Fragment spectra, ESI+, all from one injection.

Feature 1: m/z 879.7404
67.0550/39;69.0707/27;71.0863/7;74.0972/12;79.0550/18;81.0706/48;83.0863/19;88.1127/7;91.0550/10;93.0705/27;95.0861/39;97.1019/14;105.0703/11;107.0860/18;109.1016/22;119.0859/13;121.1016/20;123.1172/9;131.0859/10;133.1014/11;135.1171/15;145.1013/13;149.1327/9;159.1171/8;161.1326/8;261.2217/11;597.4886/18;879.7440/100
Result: Tentative composition C57H99O6+. Retention time: 736 s.
Annotated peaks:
- 67.0550 C5H7+
- 69.0707 C5H9+
- 71.0863 C5H11+
- 79.0550 C6H7+
- 81.0706 C6H9+
- 83.0863 C6H11+
- 91.0550 C7H7+
- 93.0705 C7H9+
- 95.0861 C7H11+
- 97.1019 C7H13+
- 105.0703 C8H9+
- 107.0860 C8H11+
- 109.1016 C8H13+
- 119.0859 C9H11+
- 121.1016 C9H13+
- 123.1172 C9H15+
- 131.0859 C10H11+
- 133.1014 C10H13+
- 135.1171 C10H15+
- 145.1013 C11H13+
- 149.1327 C11H17+
- 159.1171 C12H15+
- 161.1326 C12H17+
- 261.2217 C18H29O+
- 597.4886 C39H65O4+
- 879.7440 C57H99O6+ precursor

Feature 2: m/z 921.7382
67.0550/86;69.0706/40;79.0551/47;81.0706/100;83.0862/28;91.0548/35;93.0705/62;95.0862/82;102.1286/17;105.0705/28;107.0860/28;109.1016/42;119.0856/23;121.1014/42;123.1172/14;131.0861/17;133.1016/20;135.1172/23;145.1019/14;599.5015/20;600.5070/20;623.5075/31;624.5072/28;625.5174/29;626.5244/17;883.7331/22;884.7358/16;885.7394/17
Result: Small ions: 145.1019 C11H13+, 135.1172 C10H15+, 133.1016 C10H13+, 131.0861 C10H11+, 123.1172 C9H15+, 121.1014 C9H13+, 119.0856 C9H11+, 109.1016 C8H13+, 107.0860 C8H11+, 105.0705 C8H9+, 102.1286 C6H16N+, 95.0862 C7H11+, 93.0705 C7H9+, 91.0548 C7H7+, 83.0862 C6H11+, 81.0706 C6H9+, 79.0551 C6H7+, 69.0706 C5H9+, 67.0550 C5H7+. No confident formula. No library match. Retention time: 745 s.

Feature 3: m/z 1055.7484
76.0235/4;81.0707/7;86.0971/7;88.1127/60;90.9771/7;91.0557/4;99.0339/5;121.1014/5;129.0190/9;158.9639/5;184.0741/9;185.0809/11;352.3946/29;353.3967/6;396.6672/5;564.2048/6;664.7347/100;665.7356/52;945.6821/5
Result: Small ions: 88.1127 C5H14N+, 86.0971 C5H12N+, 81.0707 C6H9+. No confident formula. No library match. Retention time: 752 s.

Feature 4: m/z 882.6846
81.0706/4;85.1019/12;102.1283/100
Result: Small ions: 102.1283 C6H16N+, 85.1019 C6H13+. No confident formula. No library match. Retention time: 738 s.

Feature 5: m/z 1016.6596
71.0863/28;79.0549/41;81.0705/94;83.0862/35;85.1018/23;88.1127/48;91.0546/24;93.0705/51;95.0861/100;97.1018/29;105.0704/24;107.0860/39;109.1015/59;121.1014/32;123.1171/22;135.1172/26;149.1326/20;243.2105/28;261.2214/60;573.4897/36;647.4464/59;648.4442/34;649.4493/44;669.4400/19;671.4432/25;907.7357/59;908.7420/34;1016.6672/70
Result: Small ions: 149.1326 C11H17+, 135.1172 C10H15+, 123.1171 C9H15+, 121.1014 C9H13+, 109.1015 C8H13+, 107.0860 C8H11+, 105.0704 C8H9+, 97.1018 C7H13+, 95.0861 C7H11+, 93.0705 C7H9+, 91.0546 C7H7+, 88.1127 C5H14N+, 85.1018 C6H13+, 83.0862 C6H11+, 81.0705 C6H9+, 79.0549 C6H7+, 71.0863 C5H11+. No confident formula. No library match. Retention time: 742 s.

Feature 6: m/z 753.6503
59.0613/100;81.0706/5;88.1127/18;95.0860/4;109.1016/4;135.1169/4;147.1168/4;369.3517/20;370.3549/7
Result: Tentative composition C48H85N2O4+. This ion alone may not settle the call. Retention time: 733 s.
Annotated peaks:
- 59.0613 C2H7N2+
- 81.0706 C6H9+
- 88.1127 C5H14N+
- 95.0860 C7H11+
- 109.1016 C8H13+
- 135.1169 C10H15+
- 147.1168 C11H15+
- 369.3517 C27H45+

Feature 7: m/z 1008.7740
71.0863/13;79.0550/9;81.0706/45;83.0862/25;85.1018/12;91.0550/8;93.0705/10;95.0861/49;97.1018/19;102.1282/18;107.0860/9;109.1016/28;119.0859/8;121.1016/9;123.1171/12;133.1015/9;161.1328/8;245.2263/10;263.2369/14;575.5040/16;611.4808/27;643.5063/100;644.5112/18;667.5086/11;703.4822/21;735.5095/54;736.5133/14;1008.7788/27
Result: Small ions: 161.1328 C12H17+, 133.1015 C10H13+, 123.1171 C9H15+, 121.1016 C9H13+, 119.0859 C9H11+, 109.1016 C8H13+, 107.0860 C8H11+, 102.1282 C6H16N+, 97.1018 C7H13+, 95.0861 C7H11+, 93.0705 C7H9+, 91.0550 C7H7+, 85.1018 C6H13+, 83.0862 C6H11+, 81.0706 C6H9+, 79.0550 C6H7+, 71.0863 C5H11+. No confident formula. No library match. Retention time: 735 s.

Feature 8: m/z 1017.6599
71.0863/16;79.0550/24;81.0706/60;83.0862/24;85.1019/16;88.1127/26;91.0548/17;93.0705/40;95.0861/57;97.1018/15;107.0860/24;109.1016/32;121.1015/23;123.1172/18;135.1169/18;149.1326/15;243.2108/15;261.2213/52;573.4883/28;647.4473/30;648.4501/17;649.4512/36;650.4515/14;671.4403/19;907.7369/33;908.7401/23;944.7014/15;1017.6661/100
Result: Small ions: 149.1326 C11H17+, 135.1169 C10H15+, 123.1172 C9H15+, 121.1015 C9H13+, 109.1016 C8H13+, 107.0860 C8H11+, 97.1018 C7H13+, 95.0861 C7H11+, 93.0705 C7H9+, 91.0548 C7H7+, 88.1127 C5H14N+, 85.1019 C6H13+, 83.0862 C6H11+, 81.0706 C6H9+, 79.0550 C6H7+, 71.0863 C5H11+. No confident formula. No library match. Retention time: 741 s.

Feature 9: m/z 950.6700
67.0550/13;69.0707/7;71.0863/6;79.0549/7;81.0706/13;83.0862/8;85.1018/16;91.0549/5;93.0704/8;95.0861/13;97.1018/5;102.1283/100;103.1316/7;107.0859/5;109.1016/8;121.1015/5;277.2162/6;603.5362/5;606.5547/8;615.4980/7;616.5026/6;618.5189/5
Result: Small ions: 109.1016 C8H13+, 102.1283 C6H16N+, 95.0861 C7H11+, 93.0704 C7H9+, 91.0549 C7H7+, 85.1018 C6H13+, 83.0862 C6H11+, 81.0706 C6H9+, 79.0549 C6H7+, 71.0863 C5H11+, 69.0707 C5H9+, 67.0550 C5H7+. No confident formula. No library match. Retention time: 734 s.

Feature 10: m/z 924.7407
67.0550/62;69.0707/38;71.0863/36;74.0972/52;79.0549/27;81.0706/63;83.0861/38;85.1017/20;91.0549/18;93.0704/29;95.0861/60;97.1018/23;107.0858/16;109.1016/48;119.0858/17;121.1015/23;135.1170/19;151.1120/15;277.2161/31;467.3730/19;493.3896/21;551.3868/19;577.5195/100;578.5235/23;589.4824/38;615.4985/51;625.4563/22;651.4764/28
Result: Tentative composition C61H98NO5+. This ion alone may not settle the call. Retention time: 735 s.
Annotated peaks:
- 67.0550 C5H7+
- 69.0707 C5H9+
- 71.0863 C5H11+
- 74.0972 C4H12N+
- 79.0549 C6H7+
- 81.0706 C6H9+
- 83.0861 C6H11+
- 85.1017 C6H13+
- 91.0549 C7H7+
- 93.0704 C7H9+
- 95.0861 C7H11+
- 97.1018 C7H13+
- 107.0858 C8H11+
- 109.1016 C8H13+
- 119.0858 C9H11+
- 121.1015 C9H13+
- 135.1170 C10H15+
- 151.1120 C10H15O+
- 277.2161 C18H29O2+
- 467.3730 C28H51O5+
- 493.3896 C30H53O5+
- 577.5195 C37H69O4+
- 615.4985 C39H67O5+
- 651.4764 C45H63O3+

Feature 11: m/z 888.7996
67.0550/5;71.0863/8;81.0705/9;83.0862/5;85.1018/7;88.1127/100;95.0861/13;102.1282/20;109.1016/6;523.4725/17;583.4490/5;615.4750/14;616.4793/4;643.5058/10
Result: Tentative composition C56H106NO6+. Retention time: 749 s.
Annotated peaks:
- 67.0550 C5H7+
- 71.0863 C5H11+
- 81.0705 C6H9+
- 83.0862 C6H11+
- 85.1018 C6H13+
- 95.0861 C7H11+
- 109.1016 C8H13+
- 523.4725 C33H63O4+

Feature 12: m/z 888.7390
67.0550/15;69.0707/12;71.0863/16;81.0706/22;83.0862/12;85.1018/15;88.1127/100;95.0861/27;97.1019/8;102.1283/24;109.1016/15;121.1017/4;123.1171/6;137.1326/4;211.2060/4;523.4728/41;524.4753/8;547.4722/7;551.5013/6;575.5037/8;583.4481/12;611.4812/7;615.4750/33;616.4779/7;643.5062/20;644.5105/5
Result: Small ions: 123.1171 C9H15+, 109.1016 C8H13+, 102.1283 C6H16N+, 97.1019 C7H13+, 95.0861 C7H11+, 88.1127 C5H14N+, 85.1018 C6H13+, 83.0862 C6H11+, 81.0706 C6H9+, 71.0863 C5H11+, 69.0707 C5H9+, 67.0550 C5H7+. No confident formula. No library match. Retention time: 750 s.

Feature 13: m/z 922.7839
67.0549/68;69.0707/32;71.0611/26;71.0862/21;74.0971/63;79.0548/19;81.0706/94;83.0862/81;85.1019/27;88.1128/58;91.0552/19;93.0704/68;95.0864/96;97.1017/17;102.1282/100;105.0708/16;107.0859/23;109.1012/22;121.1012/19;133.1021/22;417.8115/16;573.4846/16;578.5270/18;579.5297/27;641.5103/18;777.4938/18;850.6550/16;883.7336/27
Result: Tentative composition C59H104NO6+. Retention time: 742 s.
Annotated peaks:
- 67.0549 C5H7+
- 69.0707 C5H9+
- 71.0862 C5H11+
- 79.0548 C6H7+
- 81.0706 C6H9+
- 83.0862 C6H11+
- 85.1019 C6H13+
- 91.0552 C7H7+
- 93.0704 C7H9+
- 95.0864 C7H11+
- 97.1017 C7H13+
- 105.0708 C8H9+
- 107.0859 C8H11+
- 109.1012 C8H13+
- 121.1012 C9H13+
- 133.1021 C10H13+

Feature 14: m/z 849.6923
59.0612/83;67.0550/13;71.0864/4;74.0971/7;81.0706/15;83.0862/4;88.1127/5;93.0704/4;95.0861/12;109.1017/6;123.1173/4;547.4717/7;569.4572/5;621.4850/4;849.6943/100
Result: Ion formula C53H94NaO6+; adduct and structure open. Retention time: 750 s.

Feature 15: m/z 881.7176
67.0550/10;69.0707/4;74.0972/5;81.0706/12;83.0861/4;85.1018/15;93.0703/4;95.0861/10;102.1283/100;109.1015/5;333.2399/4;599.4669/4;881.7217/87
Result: Tentative composition C54H98NaO7+. This ion alone may not settle the call. Retention time: 733 s.

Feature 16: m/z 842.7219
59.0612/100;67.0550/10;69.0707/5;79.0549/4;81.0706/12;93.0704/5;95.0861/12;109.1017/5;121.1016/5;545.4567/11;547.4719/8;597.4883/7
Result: Tentative composition C53H96NO6+. Some main peaks are unassigned, so the spectrum may be mixed. Retention time: 736 s.

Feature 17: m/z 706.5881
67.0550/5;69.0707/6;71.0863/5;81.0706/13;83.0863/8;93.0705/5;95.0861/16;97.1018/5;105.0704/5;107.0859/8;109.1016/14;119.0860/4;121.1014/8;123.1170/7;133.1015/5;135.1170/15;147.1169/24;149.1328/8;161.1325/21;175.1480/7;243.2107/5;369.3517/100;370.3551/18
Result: Small ions: 161.1325 C12H17+, 149.1328 C11H17+, 147.1169 C11H15+, 135.1170 C10H15+, 133.1015 C10H13+, 123.1170 C9H15+, 121.1014 C9H13+, 109.1016 C8H13+, 107.0859 C8H11+, 105.0704 C8H9+, 97.1018 C7H13+, 95.0861 C7H11+, 93.0705 C7H9+, 83.0863 C6H11+, 81.0706 C6H9+, 69.0707 C5H9+. No confident formula. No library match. Retention time: 752 s.

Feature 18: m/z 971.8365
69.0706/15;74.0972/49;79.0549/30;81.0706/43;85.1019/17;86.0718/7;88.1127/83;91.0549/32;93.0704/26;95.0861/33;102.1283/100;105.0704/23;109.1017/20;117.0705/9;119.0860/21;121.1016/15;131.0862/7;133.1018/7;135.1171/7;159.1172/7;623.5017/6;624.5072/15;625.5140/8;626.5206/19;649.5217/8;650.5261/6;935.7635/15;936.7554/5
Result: Tentative composition C60H111N2O7+. This ion alone may not settle the call. Retention time: 749 s.
Annotated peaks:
- 69.0706 C5H9+
- 74.0972 C4H12N+
- 79.0549 C6H7+
- 81.0706 C6H9+
- 85.1019 C6H13+
- 88.1127 C5H14N+
- 91.0549 C7H7+
- 93.0704 C7H9+
- 95.0861 C7H11+
- 102.1283 C6H16N+
- 105.0704 C8H9+
- 109.1017 C8H13+
- 117.0705 C9H9+
- 119.0860 C9H11+
- 121.1016 C9H13+
- 131.0862 C10H11+
- 133.1018 C10H13+
- 135.1171 C10H15+
- 159.1172 C12H15+
- 623.5017 C36H67N2O6+
- 624.5072 C36H68N2O6+•
- 625.5140 C36H69N2O6+
- 626.5206 C40H68NO4+
- 649.5217 C38H69N2O6+

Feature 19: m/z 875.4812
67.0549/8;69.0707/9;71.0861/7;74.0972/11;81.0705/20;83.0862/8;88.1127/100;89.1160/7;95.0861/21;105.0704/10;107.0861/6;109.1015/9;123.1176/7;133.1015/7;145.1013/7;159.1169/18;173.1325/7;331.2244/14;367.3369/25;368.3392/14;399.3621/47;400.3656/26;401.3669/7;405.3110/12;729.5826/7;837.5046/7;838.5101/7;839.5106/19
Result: Neutral losses: HCl to 839.5106. Small ions: 159.1169 C12H15+, 145.1013 C11H13+, 133.1015 C10H13+, 123.1176 C9H15+, 109.1015 C8H13+, 107.0861 C8H11+, 105.0704 C8H9+, 95.0861 C7H11+, 88.1127 C5H14N+, 83.0862 C6H11+, 81.0705 C6H9+, 74.0972 C4H12N+, 71.0861 C5H11+, 69.0707 C5H9+, 67.0549 C5H7+. No confident formula. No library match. Retention time: 746 s.

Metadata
Organism or sample type: Homo sapiens
Extract: chloroform/methanol (2:1)
Material: plasma
Project: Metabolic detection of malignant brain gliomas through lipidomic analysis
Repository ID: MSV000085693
